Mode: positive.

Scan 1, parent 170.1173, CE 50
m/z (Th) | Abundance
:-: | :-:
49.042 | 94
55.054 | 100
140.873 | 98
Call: Ion formula C9H16NO2+; adduct and structure open. Eluted at 15 s.

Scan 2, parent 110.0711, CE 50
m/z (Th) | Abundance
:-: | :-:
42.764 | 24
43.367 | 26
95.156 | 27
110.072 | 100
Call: Ion formula C5H8N3+; adduct and structure open. This scan alone may not settle the call. Eluted at 15 s.

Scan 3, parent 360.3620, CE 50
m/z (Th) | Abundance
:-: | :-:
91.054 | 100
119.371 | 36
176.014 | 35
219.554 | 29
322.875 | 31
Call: Ion formula C25H46N+; adduct and structure open. Some main peaks are unassigned, so the spectrum may be mixed. Eluted at 15 s.

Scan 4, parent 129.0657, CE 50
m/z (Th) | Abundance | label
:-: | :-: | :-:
42.034 | 63 | C2H4N+ loss of C3H5NO2
54.065 | 50 | 
59.060 | 99 | C2H7N2+ loss of C3H2O2
60.044 | 100 | C2H6NO+ loss of C3H3NO
Call: Ion C5H9N2O2+, likely [M+H]+ of C5H8N2O2; structure open. Confidence 0.74. Eluted at 15 s.

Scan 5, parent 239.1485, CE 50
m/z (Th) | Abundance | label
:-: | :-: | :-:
63.941 | 17 | 
74.029 | 20 | 
79.339 | 17 | 
89.060 | 100 | C4H9O2+
Call: Ion formula C10H23O6+; adduct and structure open. Confidence 0.93. Eluted at 16 s.
Ranked candidates for C10H22O6 [M+H]+: pentaethylene glycol, OCCOCCOCCOCCOCCO 0.33; not listed 0.67

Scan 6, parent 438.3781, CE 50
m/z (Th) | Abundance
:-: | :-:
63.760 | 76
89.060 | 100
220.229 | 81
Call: Ion formula probably C23H52NO6+. This scan alone may not settle the call. Some main peaks are unassigned, so the spectrum may be mixed. Eluted at 16 s.

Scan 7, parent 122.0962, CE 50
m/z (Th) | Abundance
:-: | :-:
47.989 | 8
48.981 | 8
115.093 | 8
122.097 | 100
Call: Ion formula probably C8H12N+. Another ion of the same compound would help confirm this. Eluted at 16 s.

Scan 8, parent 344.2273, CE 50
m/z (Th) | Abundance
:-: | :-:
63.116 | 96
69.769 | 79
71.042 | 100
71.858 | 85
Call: Ion formula probably C14H34NO8+. This scan alone may not settle the call. Some main peaks are unassigned, so the spectrum may be mixed. Eluted at 16 s.

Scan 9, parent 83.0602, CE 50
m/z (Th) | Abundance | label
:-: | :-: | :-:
42.034 | 100 | C2H4N+ loss of C2H3N
52.608 | 3 | 
83.060 | 22 | precursor
Call: Ion formula C4H7N2+; adduct and structure open. This scan alone may not settle the call. Confidence 0.98. Eluted at 17 s.

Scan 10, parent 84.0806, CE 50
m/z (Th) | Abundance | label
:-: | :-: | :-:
42.034 | 100 | C2H4N+ loss of C3H6
68.327 | 19 | 
72.121 | 21 | 
Call: Ion formula C5H10N+; adduct and structure open. This scan alone may not settle the call. Confidence 0.97. Eluted at 17 s.

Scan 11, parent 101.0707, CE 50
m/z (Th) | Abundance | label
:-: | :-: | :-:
45.609 | 11 | 
59.060 | 100 | C2H7N2+ loss of C2H2O
74.919 | 12 | 
Call: Ion formula C4H9N2O+; adduct and structure open. Confidence 0.99. Eluted at 17 s.

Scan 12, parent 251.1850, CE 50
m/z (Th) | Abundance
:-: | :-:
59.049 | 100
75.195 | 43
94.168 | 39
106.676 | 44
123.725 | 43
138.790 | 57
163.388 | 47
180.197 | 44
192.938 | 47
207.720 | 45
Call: Ion formula probably C12H27O5+. Some main peaks are unassigned, so the spectrum may be mixed. Eluted at 17 s.

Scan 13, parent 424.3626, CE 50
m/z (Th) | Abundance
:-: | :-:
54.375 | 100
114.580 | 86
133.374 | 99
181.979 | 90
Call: Ion formula probably C22H50NO6+. This scan alone may not settle the call. Some main peaks are unassigned, so the spectrum may be mixed. Eluted at 17 s.

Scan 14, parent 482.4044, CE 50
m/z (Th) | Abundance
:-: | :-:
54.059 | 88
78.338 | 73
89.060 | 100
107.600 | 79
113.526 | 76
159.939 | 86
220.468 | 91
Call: Ion formula C25H56NO7+; adduct and structure open. This scan alone may not settle the call. Some main peaks are unassigned, so the spectrum may be mixed. Eluted at 17 s.

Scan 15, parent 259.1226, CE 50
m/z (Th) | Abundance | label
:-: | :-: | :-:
148.650 | 26 | 
164.872 | 24 | 
167.073 | 100 | C12H9N+•
169.243 | 28 | 
259.120 | 27 | precursor
Call: Ion formula probably C18H15N2+. This scan alone may not settle the call. Confidence 0.78. Eluted at 17 s.

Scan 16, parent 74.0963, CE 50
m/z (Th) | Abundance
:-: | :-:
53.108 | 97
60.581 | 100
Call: Ion formula C4H12N+; adduct and structure open. This scan alone may not settle the call. Some main peaks are unassigned, so the spectrum may be mixed. Eluted at 17 s.

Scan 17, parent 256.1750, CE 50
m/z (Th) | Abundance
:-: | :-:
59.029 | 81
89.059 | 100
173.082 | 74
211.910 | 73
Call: Ion formula probably C10H26NO6+. Another ion of the same compound would help confirm this. Some main peaks are unassigned, so the spectrum may be mixed. Eluted at 18 s.

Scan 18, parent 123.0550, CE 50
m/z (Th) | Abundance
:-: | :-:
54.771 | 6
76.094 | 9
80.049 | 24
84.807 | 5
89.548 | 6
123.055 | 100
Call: Ion formula C6H7N2O+; adduct and structure open. This scan alone may not settle the call. Eluted at 18 s.

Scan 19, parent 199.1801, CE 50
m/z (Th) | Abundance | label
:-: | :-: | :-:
45.180 | 15 | 
47.508 | 16 | 
47.635 | 15 | 
65.483 | 16 | 
72.045 | 19 | C3H6NO+
74.096 | 100 | C4H12N+
115.067 | 19 | 
128.694 | 16 | 
190.690 | 15 | 
Call: Ion formula C11H23N2O+; adduct and structure open. Confidence 0.93. Eluted at 18 s.

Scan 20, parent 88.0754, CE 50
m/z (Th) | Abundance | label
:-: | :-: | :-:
43.018 | 16 | C2H3O+ loss of C2H7N
70.065 | 37 | C4H8N+ loss of H2O
88.076 | 100 | precursor
Call: Ion C4H10NO+, likely [M+H]+ of C4H9NO; structure open. Confidence 0.88. Eluted at 18 s.
Ranked candidates for C4H9NO [M+H]+: Dimethylacetamide, CC(=O)N(C)C 0.24; 3-aminobutan-2-one, CC(=O)C(C)N 0.07; pyrrolidin-3-ol, OC1CCNC1 0.04; 2-(1-Aziridinyl)ethanol, OCCN1CC1 0.03; not listed 0.62

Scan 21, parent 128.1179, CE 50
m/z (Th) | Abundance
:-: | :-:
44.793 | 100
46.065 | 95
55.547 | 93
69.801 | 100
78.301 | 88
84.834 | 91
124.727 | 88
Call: Ion formula probably C6H14N3+. Another ion of the same compound would help confirm this. Some main peaks are unassigned, so the spectrum may be mixed. Eluted at 18 s.

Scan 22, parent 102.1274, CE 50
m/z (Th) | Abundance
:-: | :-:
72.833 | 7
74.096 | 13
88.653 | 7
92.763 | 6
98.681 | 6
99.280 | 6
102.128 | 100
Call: Ion formula C6H16N+; adduct and structure open. This scan alone may not settle the call. Eluted at 18 s.

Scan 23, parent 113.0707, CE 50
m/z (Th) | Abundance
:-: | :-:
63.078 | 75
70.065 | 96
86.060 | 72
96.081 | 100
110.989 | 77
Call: Ion formula probably C5H9N2O+. The spectrum may be mixed. Eluted at 18 s.

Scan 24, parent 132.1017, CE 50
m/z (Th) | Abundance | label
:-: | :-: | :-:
40.751 | 13 | 
43.140 | 11 | 
45.200 | 13 | 
56.865 | 11 | 
64.166 | 12 | 
86.096 | 100 | C5H12N+ loss of CH2O2
93.794 | 12 | 
102.724 | 11 | 
Call: Ion formula C6H14NO2+; adduct and structure open. This scan alone may not settle the call. Confidence 0.98. Eluted at 19 s.
Ranked candidates for C6H13NO2 [M+H]+: Leucine, CC(C)CC(N)C(=O)O 0.14; Isoleucine, CCC(C)C(N)C(=O)O 0.08; not listed 0.78

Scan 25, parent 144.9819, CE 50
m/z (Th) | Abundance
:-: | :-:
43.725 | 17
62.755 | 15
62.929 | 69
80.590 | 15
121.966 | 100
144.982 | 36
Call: Likely inorganic or metal-containing ion. Confidence 0.80. Eluted at 19 s.

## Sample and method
MS platform: Thermo Orbitrap Exploris 240
Run type: blank
Dataset: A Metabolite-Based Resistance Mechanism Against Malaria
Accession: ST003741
